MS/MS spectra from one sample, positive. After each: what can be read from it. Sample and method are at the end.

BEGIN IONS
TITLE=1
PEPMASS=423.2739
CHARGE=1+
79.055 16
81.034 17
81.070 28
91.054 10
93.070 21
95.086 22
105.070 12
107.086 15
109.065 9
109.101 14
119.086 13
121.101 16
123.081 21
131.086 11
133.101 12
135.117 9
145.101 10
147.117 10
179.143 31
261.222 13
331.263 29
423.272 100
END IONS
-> The ion is C24H39O6+. A better scan would help confirm this. Retention time: 11.2 min.
Assigned peaks: 79.055 C6H7+ | 81.034 C5H5O+ | 81.070 C6H9+ | 91.054 C7H7+ | 93.070 C7H9+ | 95.086 C7H11+ | 105.070 C8H9+ | 107.086 C8H11+ | 109.065 C7H9O+ | 109.101 C8H13+ | 119.086 C9H11+ | 121.101 C9H13+ | 123.081 C8H11O+ | 131.086 C10H11+ | 133.101 C10H13+ | 135.117 C10H15+ | 145.101 C11H13+ | 147.117 C11H15+ | 179.143 C12H19O+ | 261.222 C18H29O+ | 331.263 C22H35O2+ loss of C2H4O4 | 423.272 C24H39O6+ precursor

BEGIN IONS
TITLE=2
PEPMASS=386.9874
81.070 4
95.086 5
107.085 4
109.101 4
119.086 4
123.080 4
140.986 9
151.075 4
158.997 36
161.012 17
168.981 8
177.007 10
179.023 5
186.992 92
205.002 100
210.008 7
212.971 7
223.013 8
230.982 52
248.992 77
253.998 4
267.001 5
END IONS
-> Reads as metal adduct ion. Retention time: 11.4 min.

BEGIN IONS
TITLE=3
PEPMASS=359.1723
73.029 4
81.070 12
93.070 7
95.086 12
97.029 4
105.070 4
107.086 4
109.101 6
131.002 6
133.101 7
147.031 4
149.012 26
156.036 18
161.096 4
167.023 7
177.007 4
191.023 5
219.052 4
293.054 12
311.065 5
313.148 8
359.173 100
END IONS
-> Fragments with one fitting formula: 133.101 C10H13+, 109.101 C8H13+, 107.086 C8H11+, 105.070 C8H9+, 97.029 C5H5O2+, 95.086 C7H11+, 93.070 C7H9+, 81.070 C6H9+, 73.029 C3H5O2+. No formula scored well. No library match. Retention time: 11.5 min.

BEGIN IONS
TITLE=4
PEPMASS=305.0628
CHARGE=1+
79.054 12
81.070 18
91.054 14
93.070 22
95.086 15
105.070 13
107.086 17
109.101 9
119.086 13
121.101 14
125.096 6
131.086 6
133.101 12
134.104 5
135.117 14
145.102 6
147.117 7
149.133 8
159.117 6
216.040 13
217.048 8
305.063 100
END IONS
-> Formula candidates: C11H17N2O4S2+ 0.53; C13H14NaO7+ 0.14. If right, neutral C11H16N2O4S2, [M+H]+. Under C11H17N2O4S2+: assigned ions: 149.133 C11H17+, 147.117 C11H15+, 145.102 C11H13+, 135.117 C10H15+, 133.101 C10H13+, 131.086 C10H11+, 125.096 C8H13O+, 121.101 C9H13+, 119.086 C9H11+, 109.101 C8H13+, 107.086 C8H11+, 105.070 C8H9+, 95.086 C7H11+, 93.070 C7H9+, 91.054 C7H7+, 81.070 C6H9+, 79.054 C6H7+. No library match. Retention time: 11.6 min.

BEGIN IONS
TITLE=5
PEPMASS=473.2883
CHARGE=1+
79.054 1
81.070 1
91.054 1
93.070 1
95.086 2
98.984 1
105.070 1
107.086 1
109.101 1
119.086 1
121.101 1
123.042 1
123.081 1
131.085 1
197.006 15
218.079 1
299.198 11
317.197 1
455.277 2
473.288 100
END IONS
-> Neutral losses: H2O to 455.277. Formula candidates: C26H42NaO6+ 0.66. If right, neutral C26H42O6, [M+Na]+. Under C26H42NaO6+: peaks explained: 455.277 C26H40NaO5+, 317.197 C16H29O6+, 299.198 C18H28NaO2+, 197.006 C6H6NaO6+, 131.085 C10H11+, 121.101 C9H13+, 119.086 C9H11+, 109.101 C8H13+, 107.086 C8H11+, 105.070 C8H9+, 95.086 C7H11+, 93.070 C7H9+, 91.054 C7H7+, 81.070 C6H9+, 79.054 C6H7+. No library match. Retention time: 11.9 min.

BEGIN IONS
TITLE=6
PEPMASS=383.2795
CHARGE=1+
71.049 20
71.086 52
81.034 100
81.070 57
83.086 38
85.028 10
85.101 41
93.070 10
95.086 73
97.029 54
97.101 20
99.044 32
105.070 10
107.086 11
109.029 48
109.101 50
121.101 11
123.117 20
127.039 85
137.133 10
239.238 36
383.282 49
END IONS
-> Best ion formula, uncertain: C22H39O5+. Retention time: 11.9 min.
Assigned peaks: 71.049 C4H7O+ | 71.086 C5H11+ | 81.034 C5H5O+ | 81.070 C6H9+ | 83.086 C6H11+ | 85.028 C4H5O2+ | 85.101 C6H13+ | 93.070 C7H9+ | 95.086 C7H11+ | 97.029 C5H5O2+ | 97.101 C7H13+ | 99.044 C5H7O2+ | 105.070 C8H9+ | 107.086 C8H11+ | 109.029 C6H5O2+ | 109.101 C8H13+ | 121.101 C9H13+ | 123.117 C9H15+ | 127.039 C6H7O3+ | 137.133 C10H17+ | 239.238 C16H31O+ | 383.282 C22H39O5+ precursor

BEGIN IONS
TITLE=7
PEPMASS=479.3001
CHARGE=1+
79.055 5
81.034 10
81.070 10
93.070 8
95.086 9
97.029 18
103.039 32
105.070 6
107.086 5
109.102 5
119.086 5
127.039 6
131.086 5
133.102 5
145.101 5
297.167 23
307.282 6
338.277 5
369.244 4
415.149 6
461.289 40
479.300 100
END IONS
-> Best ion formula, uncertain: C27H43O7+. Retention time: 12.0 min.
Assigned peaks: 79.055 C6H7+ | 81.034 C5H5O+ | 81.070 C6H9+ | 93.070 C7H9+ | 95.086 C7H11+ | 97.029 C5H5O2+ | 103.039 C4H7O3+ | 105.070 C8H9+ | 107.086 C8H11+ | 109.102 C8H13+ | 119.086 C9H11+ | 127.039 C6H7O3+ | 131.086 C10H11+ | 133.102 C10H13+ | 145.101 C11H13+ | 369.244 C24H33O3+ | 461.289 C27H41O6+ loss of H2O | 479.300 C27H43O7+ precursor

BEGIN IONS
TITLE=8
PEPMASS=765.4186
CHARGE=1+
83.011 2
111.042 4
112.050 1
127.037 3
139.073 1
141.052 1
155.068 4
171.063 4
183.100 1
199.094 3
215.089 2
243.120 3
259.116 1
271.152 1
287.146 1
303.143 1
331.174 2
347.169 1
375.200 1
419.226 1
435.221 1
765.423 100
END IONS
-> Best ion formula, uncertain: C42H62NaO11+. Retention time: 12.4 min.
Assigned peaks: 83.011 C2H4NaO2+ | 111.042 C4H8NaO2+ | 127.037 C4H8NaO3+ | 139.073 C6H12NaO2+ | 141.052 C5H10NaO3+ | 155.068 C6H12NaO3+ | 171.063 C6H12NaO4+ | 183.100 C8H16NaO3+ | 199.094 C8H16NaO4+ | 215.089 C8H16NaO5+ | 243.120 C10H20NaO5+ | 259.116 C10H20NaO6+ | 271.152 C12H24NaO5+ | 287.146 C12H24NaO6+ | 303.143 C12H24NaO7+ | 331.174 C14H28NaO7+ | 375.200 C16H32NaO8+ | 419.226 C18H36NaO9+ | 765.423 C42H62NaO11+ precursor
Possible structures for C42H62O11 [M+Na]+ (probability): CC(C)(c1ccccc1)c1cc(C(C)(C)c2ccccc2)c(OCCOCCOCCOCCOCCO)cc1OCCOCCOCCOCCO 0.14 | not listed 0.86

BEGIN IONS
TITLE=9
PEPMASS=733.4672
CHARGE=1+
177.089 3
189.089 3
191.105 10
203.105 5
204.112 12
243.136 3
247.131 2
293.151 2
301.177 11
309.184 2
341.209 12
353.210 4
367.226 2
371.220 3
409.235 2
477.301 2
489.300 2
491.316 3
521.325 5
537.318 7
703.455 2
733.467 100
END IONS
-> No formula scored well. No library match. Retention time: 12.6 min.

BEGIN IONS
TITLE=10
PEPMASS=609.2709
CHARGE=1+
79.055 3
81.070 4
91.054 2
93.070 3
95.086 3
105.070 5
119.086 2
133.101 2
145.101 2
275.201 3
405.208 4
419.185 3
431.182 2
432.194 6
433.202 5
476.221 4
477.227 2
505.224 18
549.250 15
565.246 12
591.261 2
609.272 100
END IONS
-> Neutral losses: H2O to 591.261, C2H4O2 to 549.250. Formula candidates: C34H41O10+ 0.83; C35H37N4O6+ 0.10. If right, neutral C34H40O10, [M+H]+. Under C34H41O10+: peaks explained: 591.261 C34H39O9+, 565.246 C32H37O9+, 549.250 C32H37O8+, 505.224 C30H33O7+, 477.227 C29H33O6+, 433.202 C27H29O5+, 419.185 C26H27O5+, 405.208 C26H29O4+, 275.201 C18H27O2+, 145.101 C11H13+, 133.101 C10H13+, 119.086 C9H11+, 105.070 C8H9+, 95.086 C7H11+, 93.070 C7H9+, 91.054 C7H7+, 81.070 C6H9+, 79.055 C6H7+. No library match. Retention time: 13.0 min.

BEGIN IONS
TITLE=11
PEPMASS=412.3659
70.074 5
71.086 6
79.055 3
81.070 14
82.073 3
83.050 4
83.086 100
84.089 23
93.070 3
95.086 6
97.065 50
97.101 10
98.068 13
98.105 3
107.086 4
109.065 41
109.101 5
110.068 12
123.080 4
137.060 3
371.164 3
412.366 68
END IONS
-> Tentatively Stigmasta-4,22-dien-3-one, CCC(C=CC(C)C1CCC2C3CCC4=CC(=O)CCC4(C)C3CCC12C)C(C)C (C29H46O, [M+H]+). The selected precursor is its M+1 isotope peak. Retention time: 13.3 min.

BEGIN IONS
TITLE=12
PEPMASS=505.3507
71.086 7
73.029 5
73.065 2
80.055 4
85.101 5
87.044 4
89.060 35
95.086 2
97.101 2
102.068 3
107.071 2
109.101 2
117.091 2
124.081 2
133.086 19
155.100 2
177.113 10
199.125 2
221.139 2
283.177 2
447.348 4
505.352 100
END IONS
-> Fragments with one fitting formula: 133.086 C6H13O3+, 109.101 C8H13+, 95.086 C7H11+, 89.060 C4H9O2+, 87.044 C4H7O2+, 85.101 C6H13+, 73.065 C4H9O+, 73.029 C3H5O2+, 71.086 C5H11+. Formula candidates: C30H49O6+ 0.26. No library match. Retention time: 13.3 min.

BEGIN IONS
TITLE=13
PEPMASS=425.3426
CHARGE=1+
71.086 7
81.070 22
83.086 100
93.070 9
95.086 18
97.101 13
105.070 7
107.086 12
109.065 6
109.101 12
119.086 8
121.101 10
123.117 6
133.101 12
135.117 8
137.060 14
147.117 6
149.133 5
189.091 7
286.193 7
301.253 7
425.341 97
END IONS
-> Ion C29H45O2+, likely [M+H]+ of C29H44O2; structure open. Class: Steroids and steroid derivatives. Retention time: 13.5 min.
Assigned peaks: 71.086 C5H11+ | 81.070 C6H9+ | 83.086 C6H11+ | 93.070 C7H9+ | 95.086 C7H11+ | 97.101 C7H13+ | 105.070 C8H9+ | 107.086 C8H11+ | 109.065 C7H9O+ | 109.101 C8H13+ | 119.086 C9H11+ | 121.101 C9H13+ | 123.117 C9H15+ | 133.101 C10H13+ | 135.117 C10H15+ | 137.060 C8H9O2+ | 147.117 C11H15+ | 149.133 C11H17+ | 189.091 C12H13O2+ | 301.253 C21H33O+ | 425.341 C29H45O2+ precursor
Possible structures for C29H44O2 [M+H]+ (probability): stigmasta-4,22-diene-3,6-dione, CCC(C=CC(C)C1CCC2C3CC(=O)C4=CC(=O)CCC4(C)C3CCC12C)C(C)C 0.43 | CCC(C=CC(C)C1CCC2C3CC=C4CC(=O)CCC4(C)C3C(=O)CC12C)C(C)C 0.06 | not listed 0.51

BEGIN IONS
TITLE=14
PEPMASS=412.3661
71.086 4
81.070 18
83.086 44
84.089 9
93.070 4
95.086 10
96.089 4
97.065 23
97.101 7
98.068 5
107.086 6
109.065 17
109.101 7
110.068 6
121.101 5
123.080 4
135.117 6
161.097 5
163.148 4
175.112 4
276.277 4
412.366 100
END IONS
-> Ion C29H47O+, likely [M+H]+ of C29H46O; structure open. The selected precursor is its M+1 isotope peak. Retention time: 13.6 min.

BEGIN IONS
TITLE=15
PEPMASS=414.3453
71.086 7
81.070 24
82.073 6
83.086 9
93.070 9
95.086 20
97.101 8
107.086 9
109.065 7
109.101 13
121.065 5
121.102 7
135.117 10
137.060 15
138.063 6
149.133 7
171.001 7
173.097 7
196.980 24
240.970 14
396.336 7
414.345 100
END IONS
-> Best ion formula, uncertain: C28H45O2+. The selected precursor is its M+1 isotope peak. Retention time: 13.6 min.

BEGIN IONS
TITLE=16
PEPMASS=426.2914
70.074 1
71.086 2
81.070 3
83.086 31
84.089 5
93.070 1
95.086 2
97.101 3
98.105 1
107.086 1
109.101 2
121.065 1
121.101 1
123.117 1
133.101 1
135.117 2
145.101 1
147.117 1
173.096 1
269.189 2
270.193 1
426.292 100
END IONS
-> Fragments with one fitting formula: 135.117 C10H15+, 109.101 C8H13+, 97.101 C7H13+, 95.086 C7H11+, 83.086 C6H11+, 81.070 C6H9+, 71.086 C5H11+. Formula candidates: C29H36N3+ 0.10. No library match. Retention time: 13.8 min.

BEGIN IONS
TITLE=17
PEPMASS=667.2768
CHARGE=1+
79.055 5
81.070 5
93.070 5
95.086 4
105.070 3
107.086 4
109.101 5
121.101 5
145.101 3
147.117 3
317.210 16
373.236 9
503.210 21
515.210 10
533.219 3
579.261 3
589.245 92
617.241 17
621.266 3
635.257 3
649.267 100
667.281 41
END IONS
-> Ion C37H39N4O8+, likely [M+H]+ of C37H38N4O8; structure open. Retention time: 13.9 min.
Assigned peaks: 79.055 C6H7+ | 81.070 C6H9+ | 93.070 C7H9+ | 107.086 C8H11+ | 109.101 C8H13+ | 121.101 C9H13+ | 317.210 C18H27N3O2+• | 503.210 C31H27N4O3+ | 589.245 C35H33N4O5+ loss of C2H6O3 | 617.241 C36H33N4O6+ loss of CH6O2 | 649.267 C37H37N4O7+ loss of H2O | 667.281 C37H39N4O8+ precursor

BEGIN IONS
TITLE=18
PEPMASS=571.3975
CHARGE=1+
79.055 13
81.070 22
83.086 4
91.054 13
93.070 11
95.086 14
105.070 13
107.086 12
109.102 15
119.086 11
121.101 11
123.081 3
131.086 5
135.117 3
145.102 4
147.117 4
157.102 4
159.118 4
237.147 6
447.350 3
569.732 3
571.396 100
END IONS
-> Fragments with one fitting formula: 159.118 C12H15+, 157.102 C12H13+, 147.117 C11H15+, 145.102 C11H13+, 135.117 C10H15+, 131.086 C10H11+, 123.081 C8H11O+, 121.101 C9H13+, 119.086 C9H11+, 109.102 C8H13+, 107.086 C8H11+, 105.070 C8H9+, 95.086 C7H11+, 93.070 C7H9+, 91.054 C7H7+, 83.086 C6H11+, 81.070 C6H9+, 79.055 C6H7+. Formula candidates: C33H56NaO6+ 0.17; C35H55O6+ 0.15. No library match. Retention time: 14.4 min.

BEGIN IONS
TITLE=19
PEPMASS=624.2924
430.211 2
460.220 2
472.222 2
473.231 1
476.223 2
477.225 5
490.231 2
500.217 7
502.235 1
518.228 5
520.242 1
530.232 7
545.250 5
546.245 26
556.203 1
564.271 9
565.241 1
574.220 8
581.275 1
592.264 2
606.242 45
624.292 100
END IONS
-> Neutral losses: C2H4O2 to 564.271, C6H6 to 546.245. No formula scored well. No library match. Retention time: 14.4 min.

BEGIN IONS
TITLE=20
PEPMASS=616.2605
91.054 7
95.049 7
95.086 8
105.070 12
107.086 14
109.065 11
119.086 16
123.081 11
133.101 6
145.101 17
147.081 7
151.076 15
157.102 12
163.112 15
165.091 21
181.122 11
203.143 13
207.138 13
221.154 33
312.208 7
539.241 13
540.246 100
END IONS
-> Best ion formula, uncertain: C28H42NO14+. Retention time: 14.7 min.
Assigned peaks: 91.054 C7H7+ | 95.049 C6H7O+ | 95.086 C7H11+ | 105.070 C8H9+ | 107.086 C8H11+ | 109.065 C7H9O+ | 119.086 C9H11+ | 123.081 C8H11O+ | 133.101 C10H13+ | 145.101 C11H13+ | 147.081 C10H11O+ | 151.076 C9H11O2+ | 157.102 C12H13+ | 163.112 C11H15O+ | 165.091 C10H13O2+ | 181.122 C11H17O2+ | 203.143 C14H19O+ | 207.138 C13H19O2+ | 221.154 C14H21O2+ | 540.246 C26H38NO11+ loss of C2H4O3

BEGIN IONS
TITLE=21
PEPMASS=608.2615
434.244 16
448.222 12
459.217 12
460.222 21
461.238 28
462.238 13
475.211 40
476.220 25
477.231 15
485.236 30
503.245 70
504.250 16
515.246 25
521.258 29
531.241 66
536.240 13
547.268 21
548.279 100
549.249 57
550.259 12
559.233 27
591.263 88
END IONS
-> Neutral losses: C5H8O4 to 476.220. No formula scored well. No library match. Retention time: 15.3 min.

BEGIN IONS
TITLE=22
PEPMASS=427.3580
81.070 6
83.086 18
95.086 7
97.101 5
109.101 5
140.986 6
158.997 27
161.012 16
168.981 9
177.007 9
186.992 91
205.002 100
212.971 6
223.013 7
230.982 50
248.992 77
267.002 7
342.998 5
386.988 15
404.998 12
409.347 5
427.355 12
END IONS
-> Best ion formula, uncertain: C29H47O2+. A better scan would help confirm this. Some main peaks are unassigned, so the spectrum may be mixed. Retention time: 15.7 min.

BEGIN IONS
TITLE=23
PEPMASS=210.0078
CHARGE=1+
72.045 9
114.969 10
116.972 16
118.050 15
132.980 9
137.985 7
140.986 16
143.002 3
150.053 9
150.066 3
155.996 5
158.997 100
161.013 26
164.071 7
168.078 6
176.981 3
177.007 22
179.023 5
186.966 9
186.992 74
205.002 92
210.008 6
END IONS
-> Reads as metal adduct ion. Retention time: 15.8 min.

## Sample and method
Study organism: Solanum lycopersicum
MS platform: Q Exactive
Method: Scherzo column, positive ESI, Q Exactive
Material: soil
Extract: methanol-water (1:1)
Title: Tomato Endophyte Positive Mode
